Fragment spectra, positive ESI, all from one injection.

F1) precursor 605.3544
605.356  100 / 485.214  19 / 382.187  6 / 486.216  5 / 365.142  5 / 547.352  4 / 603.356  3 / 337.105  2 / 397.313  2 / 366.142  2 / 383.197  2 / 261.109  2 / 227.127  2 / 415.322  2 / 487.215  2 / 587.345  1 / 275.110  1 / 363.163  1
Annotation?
Unassigned. Elutes at 329 s.

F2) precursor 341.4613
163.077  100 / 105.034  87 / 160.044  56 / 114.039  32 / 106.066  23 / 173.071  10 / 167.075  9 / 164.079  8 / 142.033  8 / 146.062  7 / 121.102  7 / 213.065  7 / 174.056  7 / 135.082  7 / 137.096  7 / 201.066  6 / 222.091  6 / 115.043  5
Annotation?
By mass alone: 121.102 C9H13+. Elutes at 265 s.

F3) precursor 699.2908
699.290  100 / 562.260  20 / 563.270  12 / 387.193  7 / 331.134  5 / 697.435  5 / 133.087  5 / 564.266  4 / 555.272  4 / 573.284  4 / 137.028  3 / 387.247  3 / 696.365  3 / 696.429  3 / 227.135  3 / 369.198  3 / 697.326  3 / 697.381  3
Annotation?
Unknown. Elutes at 342 s.

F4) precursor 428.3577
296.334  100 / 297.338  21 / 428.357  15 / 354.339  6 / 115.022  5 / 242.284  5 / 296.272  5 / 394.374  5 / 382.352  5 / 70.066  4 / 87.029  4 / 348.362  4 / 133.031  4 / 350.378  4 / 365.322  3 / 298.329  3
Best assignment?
Candidate ion formulas, none certain: C28H46NO2+, score 0.39; C25H50NO2S+, score 0.24. Elutes at 594 s.

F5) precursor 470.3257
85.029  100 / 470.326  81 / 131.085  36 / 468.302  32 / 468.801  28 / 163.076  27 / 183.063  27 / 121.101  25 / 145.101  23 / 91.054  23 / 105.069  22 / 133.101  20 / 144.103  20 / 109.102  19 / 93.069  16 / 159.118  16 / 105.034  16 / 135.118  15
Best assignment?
By mass alone: 135.118 C10H15+, 109.102 C8H13+, 85.029 C4H5O2+. Elutes at 412 s.

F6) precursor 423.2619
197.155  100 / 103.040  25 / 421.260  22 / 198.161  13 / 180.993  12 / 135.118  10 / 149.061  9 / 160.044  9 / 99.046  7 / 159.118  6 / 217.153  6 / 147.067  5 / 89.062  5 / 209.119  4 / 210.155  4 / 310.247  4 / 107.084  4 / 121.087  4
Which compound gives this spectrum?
Best ion formula, uncertain: C20H39O9+. Another ion of the same compound would help confirm this. (p = 0.66). Elutes at 305 s.
Peaks:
  209.119 C12H17O3+
  197.155 C12H21O2+
  159.118 C12H15+
  149.061 C9H9O2+
  147.067 C6H11O4+
  135.118 C10H15+
  121.087 C5H13O3+
  103.040 C4H7O3+
  99.046 C5H7O2+
  89.062 C4H9O2+

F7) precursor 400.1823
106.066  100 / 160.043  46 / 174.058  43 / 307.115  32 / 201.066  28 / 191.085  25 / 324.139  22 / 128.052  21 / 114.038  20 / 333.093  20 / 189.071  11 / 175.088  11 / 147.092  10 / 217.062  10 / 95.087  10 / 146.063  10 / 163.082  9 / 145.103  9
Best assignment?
By mass alone: 95.087 C7H11+. Elutes at 340 s.

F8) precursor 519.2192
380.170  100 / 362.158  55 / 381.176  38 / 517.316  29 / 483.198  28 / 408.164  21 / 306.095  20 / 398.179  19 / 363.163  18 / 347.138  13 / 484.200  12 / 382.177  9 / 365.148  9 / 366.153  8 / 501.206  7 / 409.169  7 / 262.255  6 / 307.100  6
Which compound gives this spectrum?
Candidate ion formulas, none certain: C26H35N2O7S+, score 0.15; C22H35N2O12+, score 0.12. Mass differences fit 2 H2O to 483.198. Elutes at 340 s.

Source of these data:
Organism: Homo sapiens
Acquired on: maXis
Preparation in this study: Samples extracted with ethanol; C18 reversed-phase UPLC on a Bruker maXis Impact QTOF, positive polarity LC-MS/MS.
Material: feces
Method: C18 RP-UPLC maXis Impact positive mode
Clinical group: healthy late preterm infant
